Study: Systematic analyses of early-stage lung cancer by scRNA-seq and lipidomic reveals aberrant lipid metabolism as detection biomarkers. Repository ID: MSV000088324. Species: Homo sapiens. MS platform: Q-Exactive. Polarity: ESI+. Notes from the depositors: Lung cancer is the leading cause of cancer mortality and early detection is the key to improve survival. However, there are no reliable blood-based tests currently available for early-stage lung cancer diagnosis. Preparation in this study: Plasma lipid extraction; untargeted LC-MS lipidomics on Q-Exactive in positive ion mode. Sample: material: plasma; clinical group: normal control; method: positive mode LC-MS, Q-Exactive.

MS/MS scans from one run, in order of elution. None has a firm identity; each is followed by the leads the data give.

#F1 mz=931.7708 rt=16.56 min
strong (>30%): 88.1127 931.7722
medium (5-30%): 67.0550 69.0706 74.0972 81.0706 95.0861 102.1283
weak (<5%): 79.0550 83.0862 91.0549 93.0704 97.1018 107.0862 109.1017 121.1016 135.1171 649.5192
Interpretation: Composition C59H104NaO6+; not identified further. This ion alone may not settle the call. Some main peaks are unassigned, so the spectrum may be mixed.

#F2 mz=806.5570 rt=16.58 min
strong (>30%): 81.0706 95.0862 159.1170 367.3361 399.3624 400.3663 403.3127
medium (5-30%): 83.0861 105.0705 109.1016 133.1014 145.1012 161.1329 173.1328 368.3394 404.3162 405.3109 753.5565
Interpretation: Fragments with one fitting formula: 109.1016 C8H13+, 105.0705 C8H9+, 95.0862 C7H11+, 83.0861 C6H11+, 81.0706 C6H9+.

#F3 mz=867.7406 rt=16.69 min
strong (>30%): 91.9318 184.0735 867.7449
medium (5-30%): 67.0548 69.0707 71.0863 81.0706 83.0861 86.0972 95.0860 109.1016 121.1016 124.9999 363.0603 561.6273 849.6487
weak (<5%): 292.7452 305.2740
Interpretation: Fragments with one fitting formula: 121.1016 C9H13+, 109.1016 C8H13+, 95.0860 C7H11+, 86.0972 C5H12N+, 83.0861 C6H11+, 81.0706 C6H9+, 71.0863 C5H11+, 67.0548 C5H7+.

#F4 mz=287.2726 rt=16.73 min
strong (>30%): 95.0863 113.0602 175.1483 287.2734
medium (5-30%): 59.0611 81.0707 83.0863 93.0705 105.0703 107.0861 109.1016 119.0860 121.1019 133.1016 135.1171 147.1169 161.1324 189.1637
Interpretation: Assigned ions: 175.1483 C13H19+, 135.1171 C10H15+, 133.1016 C10H13+, 109.1016 C8H13+, 95.0863 C7H11+, 81.0707 C6H9+. Composition C21H35+; not identified further.

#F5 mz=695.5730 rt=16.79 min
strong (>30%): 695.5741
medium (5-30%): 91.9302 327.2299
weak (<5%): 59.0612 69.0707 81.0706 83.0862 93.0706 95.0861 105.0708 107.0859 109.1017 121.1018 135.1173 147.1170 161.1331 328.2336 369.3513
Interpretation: A weak lead: CE 20:4, C47H76O2, [M+Na]+. A better scan would help confirm this.

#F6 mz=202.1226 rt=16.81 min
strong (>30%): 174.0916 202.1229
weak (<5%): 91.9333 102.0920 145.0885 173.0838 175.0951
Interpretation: [M+H]+ of C13H15NO; best candidate, uncertain: 6-ethoxy-2,4-dimethylquinoline, CCOc1ccc2nc(C)cc(C)c2c1.
Candidates for C13H15NO [M+H]+, with the chance of each: 0.66 6-ethoxy-2,4-dimethylquinoline, CCOc1ccc2nc(C)cc(C)c2c1; 0.34 not listed

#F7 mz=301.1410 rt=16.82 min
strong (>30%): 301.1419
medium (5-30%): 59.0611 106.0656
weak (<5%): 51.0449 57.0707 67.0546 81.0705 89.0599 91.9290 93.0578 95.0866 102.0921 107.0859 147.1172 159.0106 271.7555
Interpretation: Best ion formula, uncertain: C16H22NaO4+. A better scan would help confirm this.

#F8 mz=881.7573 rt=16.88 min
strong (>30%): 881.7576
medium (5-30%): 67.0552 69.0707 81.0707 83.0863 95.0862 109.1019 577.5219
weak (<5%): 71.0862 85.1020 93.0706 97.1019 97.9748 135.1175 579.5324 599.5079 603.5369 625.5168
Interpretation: C55H102NaO6+; most likely C55H102O6 as [M+Na]+. No structure assigned. Likely class: Glycerolipids.

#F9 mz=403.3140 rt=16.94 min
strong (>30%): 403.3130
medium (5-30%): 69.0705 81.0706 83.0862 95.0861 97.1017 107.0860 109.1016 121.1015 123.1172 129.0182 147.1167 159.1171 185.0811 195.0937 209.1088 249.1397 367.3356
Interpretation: Candidate ion formulas, none certain: C21H43N2O5+ (score 0.11, explains 91%). Fragments with one fitting formula: 109.1016 C8H13+, 107.0860 C8H11+, 97.1017 C7H13+, 95.0861 C7H11+, 83.0862 C6H11+, 81.0706 C6H9+, 69.0705 C5H9+.

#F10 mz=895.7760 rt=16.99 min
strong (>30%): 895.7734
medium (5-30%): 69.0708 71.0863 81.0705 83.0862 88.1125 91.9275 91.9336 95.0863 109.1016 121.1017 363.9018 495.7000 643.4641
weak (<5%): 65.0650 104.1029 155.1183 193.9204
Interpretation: Composition C56H104NaO6+; not identified further. This ion alone may not settle the call.

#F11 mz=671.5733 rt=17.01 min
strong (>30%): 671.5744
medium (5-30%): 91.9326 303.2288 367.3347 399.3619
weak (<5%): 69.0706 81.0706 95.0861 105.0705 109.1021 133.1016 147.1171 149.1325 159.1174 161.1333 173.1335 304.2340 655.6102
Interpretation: Fragments: 303.2288 C18H32NaO2+, 147.1171 C11H15+, 95.0861 C7H11+. C45H76NaO2+; most likely C45H76O2 as [M+Na]+. No structure assigned. Likely class: Steroids and steroid derivatives.

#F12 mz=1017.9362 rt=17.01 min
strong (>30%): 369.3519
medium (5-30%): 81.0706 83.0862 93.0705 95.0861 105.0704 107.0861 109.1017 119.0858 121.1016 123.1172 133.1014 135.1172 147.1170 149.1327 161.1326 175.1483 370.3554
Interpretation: Fragments with one fitting formula: 121.1016 C9H13+, 109.1017 C8H13+, 107.0861 C8H11+, 105.0704 C8H9+, 95.0861 C7H11+, 93.0705 C7H9+, 83.0862 C6H11+, 81.0706 C6H9+.

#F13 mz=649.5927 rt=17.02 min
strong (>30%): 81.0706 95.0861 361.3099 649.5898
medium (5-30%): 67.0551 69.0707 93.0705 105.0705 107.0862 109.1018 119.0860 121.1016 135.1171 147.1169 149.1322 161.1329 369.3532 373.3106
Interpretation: A weak lead: CE 18:2, C45H76O2, [M+H]+.

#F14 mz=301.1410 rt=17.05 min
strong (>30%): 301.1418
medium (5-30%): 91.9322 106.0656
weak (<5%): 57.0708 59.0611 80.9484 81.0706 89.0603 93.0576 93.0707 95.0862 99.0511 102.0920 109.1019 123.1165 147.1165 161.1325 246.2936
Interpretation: Best ion formula, uncertain: C16H22NaO4+. A better scan would help confirm this.

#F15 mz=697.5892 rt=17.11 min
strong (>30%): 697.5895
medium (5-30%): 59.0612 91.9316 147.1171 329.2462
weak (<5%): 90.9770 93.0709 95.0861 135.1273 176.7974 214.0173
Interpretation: Best ion formula, uncertain: C47H78NaO2+. A better scan would help confirm this.

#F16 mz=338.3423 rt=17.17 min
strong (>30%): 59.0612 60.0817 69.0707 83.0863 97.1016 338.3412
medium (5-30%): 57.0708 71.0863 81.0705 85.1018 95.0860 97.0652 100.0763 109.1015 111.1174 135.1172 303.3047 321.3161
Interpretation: Main product ions: 69.0707 C5H9+, 60.0817 C3H10N+. C22H44NO+; most likely C22H43NO as [M+H]+. No structure assigned.

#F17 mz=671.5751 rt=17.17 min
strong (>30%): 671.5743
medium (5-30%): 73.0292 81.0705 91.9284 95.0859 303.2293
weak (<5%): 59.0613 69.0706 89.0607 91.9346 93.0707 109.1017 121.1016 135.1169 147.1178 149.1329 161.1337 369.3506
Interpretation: A weak lead: CE 18:2, C45H76O2, [M+Na]+.

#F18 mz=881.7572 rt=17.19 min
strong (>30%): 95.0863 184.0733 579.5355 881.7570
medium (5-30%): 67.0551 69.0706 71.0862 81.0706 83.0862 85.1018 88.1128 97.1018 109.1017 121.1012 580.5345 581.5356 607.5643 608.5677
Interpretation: Fragments with one fitting formula: 109.1017 C8H13+, 95.0863 C7H11+, 88.1128 C5H14N+, 83.0862 C6H11+, 81.0706 C6H9+, 71.0862 C5H11+, 69.0706 C5H9+, 67.0551 C5H7+.

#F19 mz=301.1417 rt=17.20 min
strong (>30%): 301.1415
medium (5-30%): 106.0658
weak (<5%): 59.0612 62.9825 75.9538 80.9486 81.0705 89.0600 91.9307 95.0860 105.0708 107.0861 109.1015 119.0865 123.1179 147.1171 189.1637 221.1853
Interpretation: Best ion formula, uncertain: C16H22NaO4+.

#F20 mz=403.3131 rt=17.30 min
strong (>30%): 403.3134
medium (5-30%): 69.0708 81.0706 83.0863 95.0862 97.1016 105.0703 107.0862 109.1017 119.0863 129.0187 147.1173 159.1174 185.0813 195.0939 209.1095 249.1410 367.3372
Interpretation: Losses from the precursor: HCl to 367.3372. Fragments with one fitting formula: 159.1174 C12H15+, 109.1017 C8H13+, 107.0862 C8H11+, 97.1016 C7H13+, 95.0862 C7H11+, 83.0863 C6H11+, 81.0706 C6H9+, 69.0708 C5H9+.

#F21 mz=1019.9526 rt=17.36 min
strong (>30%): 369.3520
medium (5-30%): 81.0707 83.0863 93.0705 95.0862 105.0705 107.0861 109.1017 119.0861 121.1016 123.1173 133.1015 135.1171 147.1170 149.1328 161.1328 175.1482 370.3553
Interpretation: Tentatively CC(C)CCCC(C)C1CCC2C3CC=C4CC(CCCCCCCCC=CCCCCCCCC(=O)OC5CCC6(C)C(=CCC7C6CCC6(C)C(C(C)CCCC(C)C)CCC76)C5)CCC4(C)C3CCC12C or a related isomer (C72H122O2, [M+H]+). A better scan would help confirm this.
Candidates for C72H122O2 [M+H]+, with the chance of each: 0.59 CC(C)CCCC(C)C1CCC2C3CC=C4CC(CCCCCCCCC=CCCCCCCCC(=O)OC5CCC6(C)C(=CCC7C6CCC6(C)C(C(C)CCCC(C)C)CCC76)C5)CCC4(C)C3CCC12C; 0.41 not listed

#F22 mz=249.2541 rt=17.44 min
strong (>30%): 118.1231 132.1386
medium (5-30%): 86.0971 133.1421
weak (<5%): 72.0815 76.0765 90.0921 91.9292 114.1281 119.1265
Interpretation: Fragments with one fitting formula: 132.1386 C7H18NO+, 118.1231 C6H16NO+.

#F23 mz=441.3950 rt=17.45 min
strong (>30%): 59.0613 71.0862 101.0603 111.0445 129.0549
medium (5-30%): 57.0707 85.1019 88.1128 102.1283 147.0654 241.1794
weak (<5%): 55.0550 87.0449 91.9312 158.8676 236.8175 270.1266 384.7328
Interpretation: C27H53O4+; most likely C27H52O4 as [M+H]+. No structure assigned. Likely class: Fatty Acyls.
Candidates for C27H52O4 [M+H]+, with the chance of each: 0.14 CCCCCCCCCCCCCOC(=O)CCCCC(=O)OCCCCCCCC (in silico); 0.86 not listed

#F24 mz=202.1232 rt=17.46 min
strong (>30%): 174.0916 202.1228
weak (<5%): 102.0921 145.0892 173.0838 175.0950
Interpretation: [M+H]+ of C13H15NO; best candidate, uncertain: 6-ethoxy-2,4-dimethylquinoline, CCOc1ccc2nc(C)cc(C)c2c1.
Candidates for C13H15NO [M+H]+, with the chance of each: 0.67 6-ethoxy-2,4-dimethylquinoline, CCOc1ccc2nc(C)cc(C)c2c1; 0.33 not listed

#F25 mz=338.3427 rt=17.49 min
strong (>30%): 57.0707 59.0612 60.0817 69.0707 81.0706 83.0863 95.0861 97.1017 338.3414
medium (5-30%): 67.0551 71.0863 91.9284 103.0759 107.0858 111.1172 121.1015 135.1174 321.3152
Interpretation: C22H44NO+; most likely C22H43NO as [M+H]+. No structure assigned.
